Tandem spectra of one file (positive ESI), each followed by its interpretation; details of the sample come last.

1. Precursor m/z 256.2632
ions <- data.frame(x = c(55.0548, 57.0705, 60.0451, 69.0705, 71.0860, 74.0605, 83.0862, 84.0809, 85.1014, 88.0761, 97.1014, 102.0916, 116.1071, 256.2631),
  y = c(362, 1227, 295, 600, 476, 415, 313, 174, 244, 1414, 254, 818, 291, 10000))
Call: Likely Palmitamide, CCCCCCCCCCCCCCCC(N)=O or a close isomer (C16H33NO, [M+H]+). Confidence 0.70. RT = 6.1 min.
Fragment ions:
- 256.2631 precursor
- 116.1071 C6H14NO+
- 102.0916 C5H12NO+
- 97.1014 C7H13+
- 88.0761 C4H10NO+
- 85.1014 C6H13+
- 84.0809 C5H10N+
- 83.0862 C6H11+
- 74.0605 C3H8NO+
- 71.0860 C5H11+
- 69.0705 C5H9+
- 60.0451 C2H6NO+
- 57.0705 C4H9+
- 55.0548 C4H7+
Chance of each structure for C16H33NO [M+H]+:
- Palmitamide, CCCCCCCCCCCCCCCC(N)=O 70%
- something else 30%

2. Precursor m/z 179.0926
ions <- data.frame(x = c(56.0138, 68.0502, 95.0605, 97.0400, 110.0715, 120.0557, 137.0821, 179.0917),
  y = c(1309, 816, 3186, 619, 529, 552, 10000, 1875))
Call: Likely formula C8H10N4O ([M+H]+, ion C8H11N4O+). Confidence 0.90. RT = 6.5 min.
Fragment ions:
- 179.0917 precursor
- 137.0821 C6H9N4+ (C2H2O lost)
- 120.0557 C6H6N3+ (C2H5NO lost)
- 110.0715 C5H8N3+ (C3H3NO lost)
- 97.0400 C4H5N2O+ (C4H6N2 lost)
- 95.0605 C5H7N2+ (C3H4N2O lost)
- 68.0502 C4H6N+
- 56.0138 C2H2NO+

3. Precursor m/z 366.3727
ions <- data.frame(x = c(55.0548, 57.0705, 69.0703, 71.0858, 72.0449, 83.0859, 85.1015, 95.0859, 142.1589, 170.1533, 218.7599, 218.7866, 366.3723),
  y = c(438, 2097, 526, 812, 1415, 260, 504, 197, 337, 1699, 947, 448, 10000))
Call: Likely formula C24H47NO ([M+H]+, ion C24H48NO+). Confidence 0.81. RT = 6.5 min.
Fragment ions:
- 366.3723 precursor
- 170.1533 C10H20NO+
- 142.1589 C9H20N+
- 95.0859 C7H11+
- 85.1015 C6H13+
- 83.0859 C6H11+
- 72.0449 C3H6NO+
- 71.0858 C5H11+
- 69.0703 C5H9+
- 57.0705 C4H9+
- 55.0548 C4H7+

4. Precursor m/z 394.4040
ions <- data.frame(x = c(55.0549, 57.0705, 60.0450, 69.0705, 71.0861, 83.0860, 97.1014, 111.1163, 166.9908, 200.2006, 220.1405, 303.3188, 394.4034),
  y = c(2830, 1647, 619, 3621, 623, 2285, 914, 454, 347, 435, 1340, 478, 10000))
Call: Likely formula C26H51NO ([M+H]+, ion C26H52NO+). Confidence 0.73. RT = 6.5 min.
Fragment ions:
- 394.4034 precursor
- 200.2006 C12H26NO+
- 111.1163 C8H15+
- 97.1014 C7H13+
- 83.0860 C6H11+
- 71.0861 C5H11+
- 69.0705 C5H9+
- 60.0450 C2H6NO+
- 57.0705 C4H9+
- 55.0549 C4H7+

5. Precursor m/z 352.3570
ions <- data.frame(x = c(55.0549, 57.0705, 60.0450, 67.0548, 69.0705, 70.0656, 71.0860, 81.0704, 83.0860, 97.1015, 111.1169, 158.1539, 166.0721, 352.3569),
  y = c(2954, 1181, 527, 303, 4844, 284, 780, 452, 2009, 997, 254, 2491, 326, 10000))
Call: Likely formula C23H45NO ([M+H]+, ion C23H46NO+). Confidence 0.76. RT = 6.3 min.
Fragment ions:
- 352.3569 precursor
- 158.1539 C9H20NO+
- 111.1169 C8H15+
- 97.1015 C7H13+
- 83.0860 C6H11+
- 81.0704 C6H9+
- 71.0860 C5H11+
- 70.0656 C4H8N+
- 69.0705 C5H9+
- 67.0548 C5H7+
- 60.0450 C2H6NO+
- 57.0705 C4H9+
- 55.0549 C4H7+

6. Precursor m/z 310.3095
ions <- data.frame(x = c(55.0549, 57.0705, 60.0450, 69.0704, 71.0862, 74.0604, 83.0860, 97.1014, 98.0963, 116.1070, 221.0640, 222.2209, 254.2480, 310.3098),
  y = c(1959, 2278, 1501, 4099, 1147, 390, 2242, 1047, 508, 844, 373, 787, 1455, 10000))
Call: Tentative composition C20H40NO+. Confidence 0.79. RT = 5.9 min.
Fragment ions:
- 310.3098 precursor
- 254.2480 C16H32NO+ (C4H8 lost)
- 222.2209 C15H28N+ (C5H12O lost)
- 116.1070 C6H14NO+
- 98.0963 C6H12N+
- 97.1014 C7H13+
- 83.0860 C6H11+
- 74.0604 C3H8NO+
- 71.0862 C5H11+
- 69.0704 C5H9+
- 60.0450 C2H6NO+
- 57.0705 C4H9+
- 55.0549 C4H7+

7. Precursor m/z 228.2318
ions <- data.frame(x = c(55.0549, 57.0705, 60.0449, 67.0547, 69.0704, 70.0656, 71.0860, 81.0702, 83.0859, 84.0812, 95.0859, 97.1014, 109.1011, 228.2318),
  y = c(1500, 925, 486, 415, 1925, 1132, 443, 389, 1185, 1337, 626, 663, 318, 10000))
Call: Likely formula C14H29NO ([M+H]+, ion C14H30NO+). Confidence 0.85. RT = 5.9 min.
Fragment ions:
- 228.2318 precursor
- 109.1011 C8H13+
- 97.1014 C7H13+
- 95.0859 C7H11+
- 84.0812 C5H10N+
- 83.0859 C6H11+
- 81.0702 C6H9+
- 71.0860 C5H11+
- 70.0656 C4H8N+
- 69.0704 C5H9+
- 67.0547 C5H7+
- 60.0449 C2H6NO+
- 57.0705 C4H9+
- 55.0549 C4H7+

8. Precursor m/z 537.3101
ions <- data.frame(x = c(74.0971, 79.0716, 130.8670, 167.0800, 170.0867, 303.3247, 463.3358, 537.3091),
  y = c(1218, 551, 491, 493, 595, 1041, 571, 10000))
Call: Tentative composition C31H47NaO4P+. Another ion of the same compound would help confirm this. RT = 6.3 min

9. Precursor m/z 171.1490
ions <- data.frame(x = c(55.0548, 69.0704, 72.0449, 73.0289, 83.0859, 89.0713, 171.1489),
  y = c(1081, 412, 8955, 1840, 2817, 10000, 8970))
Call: Likely formula C9H18N2O ([M+H]+, ion C9H19N2O+). Confidence 0.90. RT = 6.0 min.
Fragment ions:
- 171.1489 precursor
- 89.0713 C3H9N2O+ (C6H10 lost)
- 83.0859 C6H11+ (C3H8N2O lost)
- 72.0449 C3H6NO+ (C6H13N lost)
- 69.0704 C5H9+
- 55.0548 C4H7+
Chance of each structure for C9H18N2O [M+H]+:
- 3-Cyclohexyl-1,1-dimethylurea, CN(C)C(=O)NC1CCCCC1 28%
- something else 72%

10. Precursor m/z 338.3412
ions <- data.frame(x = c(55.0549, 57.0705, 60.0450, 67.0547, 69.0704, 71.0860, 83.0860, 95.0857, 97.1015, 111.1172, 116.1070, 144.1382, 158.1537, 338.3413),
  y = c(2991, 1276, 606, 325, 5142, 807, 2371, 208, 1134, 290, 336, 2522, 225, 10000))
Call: Likely formula C22H43NO ([M+H]+, ion C22H44NO+). Confidence 0.78. RT = 6.1 min.
Fragment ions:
- 338.3413 precursor
- 158.1537 C9H20NO+
- 144.1382 C8H18NO+
- 116.1070 C6H14NO+
- 111.1172 C8H15+
- 97.1015 C7H13+
- 95.0857 C7H11+
- 83.0860 C6H11+
- 71.0860 C5H11+
- 69.0704 C5H9+
- 67.0547 C5H7+
- 60.0450 C2H6NO+
- 57.0705 C4H9+
- 55.0549 C4H7+

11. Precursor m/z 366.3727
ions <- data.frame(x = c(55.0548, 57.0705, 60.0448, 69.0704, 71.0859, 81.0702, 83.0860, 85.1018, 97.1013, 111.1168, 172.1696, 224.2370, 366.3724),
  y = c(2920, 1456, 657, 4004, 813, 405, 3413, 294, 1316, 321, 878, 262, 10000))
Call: Likely formula C24H47NO ([M+H]+, ion C24H48NO+). Confidence 0.88. RT = 6.3 min.
Fragment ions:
- 366.3724 precursor
- 224.2370 C15H30N+
- 172.1696 C10H22NO+
- 111.1168 C8H15+
- 97.1013 C7H13+
- 85.1018 C6H13+
- 83.0860 C6H11+
- 81.0702 C6H9+
- 71.0859 C5H11+
- 69.0704 C5H9+
- 60.0448 C2H6NO+
- 57.0705 C4H9+
- 55.0548 C4H7+

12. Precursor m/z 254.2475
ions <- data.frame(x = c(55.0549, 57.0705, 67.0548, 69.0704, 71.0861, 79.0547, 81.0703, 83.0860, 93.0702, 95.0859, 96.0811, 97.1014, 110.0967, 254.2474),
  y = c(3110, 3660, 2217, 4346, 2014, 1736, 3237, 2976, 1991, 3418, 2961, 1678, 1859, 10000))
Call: Likely formula C16H31NO ([M+H]+, ion C16H32NO+). Confidence 0.74. RT = 6.0 min.
Fragment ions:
- 254.2474 precursor
- 110.0967 C7H12N+
- 97.1014 C7H13+
- 96.0811 C6H10N+
- 95.0859 C7H11+
- 93.0702 C7H9+
- 83.0860 C6H11+
- 81.0703 C6H9+
- 79.0547 C6H7+
- 71.0861 C5H11+
- 69.0704 C5H9+
- 67.0548 C5H7+
- 57.0705 C4H9+
- 55.0549 C4H7+

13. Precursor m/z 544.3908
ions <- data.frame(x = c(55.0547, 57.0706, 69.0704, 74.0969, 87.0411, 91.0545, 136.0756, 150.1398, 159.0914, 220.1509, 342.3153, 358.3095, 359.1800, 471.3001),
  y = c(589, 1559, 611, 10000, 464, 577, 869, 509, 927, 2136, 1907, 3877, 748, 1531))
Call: Low-mass fragments fit 159.0914 C10H11N2+, 136.0756 C8H10NO+, 91.0545 C7H7+, 74.0969 C4H12N+, 69.0704 C5H9+, 55.0547 C4H7+. RT = 6.3 min

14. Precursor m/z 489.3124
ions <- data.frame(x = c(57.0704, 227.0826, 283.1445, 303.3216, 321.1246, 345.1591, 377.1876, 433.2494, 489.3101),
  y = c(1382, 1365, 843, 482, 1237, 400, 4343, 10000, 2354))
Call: Likely formula C29H45O4P ([M+H]+, ion C29H46O4P+). Confidence 0.89. RT = 6.5 min.
Fragment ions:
- 489.3101 precursor
- 433.2494 C25H38O4P+ (C4H8 lost)
- 377.1876 C21H30O4P+
- 321.1246 C17H22O4P+
- 227.0826 C11H16O3P+
- 57.0704 C4H9+
Chance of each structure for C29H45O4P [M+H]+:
- bis(2,4-ditert-butylphenyl) methyl phosphate, COP(=O)(Oc1ccc(C(C)(C)C)cc1C(C)(C)C)Oc1ccc(C(C)(C)C)cc1C(C)(C)C 25%
- COP(O)Oc1c(-c2cc(C(C)(C)C)cc(C(C)(C)C)c2O)cc(C(C)(C)C)cc1C(C)(C)C 4%
- something else 71%

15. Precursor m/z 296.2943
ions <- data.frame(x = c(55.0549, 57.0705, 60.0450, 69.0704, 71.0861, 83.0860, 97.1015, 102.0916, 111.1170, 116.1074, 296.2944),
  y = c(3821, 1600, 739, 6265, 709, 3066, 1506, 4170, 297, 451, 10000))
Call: Likely formula C19H37NO ([M+H]+, ion C19H38NO+). Confidence 0.87. RT = 5.8 min.
Fragment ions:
- 296.2944 precursor
- 116.1074 C6H14NO+
- 111.1170 C8H15+
- 102.0916 C5H12NO+
- 97.1015 C7H13+
- 83.0860 C6H11+
- 71.0861 C5H11+
- 69.0704 C5H9+
- 60.0450 C2H6NO+
- 57.0705 C4H9+
- 55.0549 C4H7+

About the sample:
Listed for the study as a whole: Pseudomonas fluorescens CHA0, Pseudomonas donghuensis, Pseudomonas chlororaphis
MS platform: Q Exactive HF
Preparation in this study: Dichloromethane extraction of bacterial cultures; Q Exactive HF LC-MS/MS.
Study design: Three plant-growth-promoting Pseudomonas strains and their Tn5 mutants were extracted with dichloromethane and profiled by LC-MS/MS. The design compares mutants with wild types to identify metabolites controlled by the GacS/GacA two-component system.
Extract: dichloromethane
Dataset: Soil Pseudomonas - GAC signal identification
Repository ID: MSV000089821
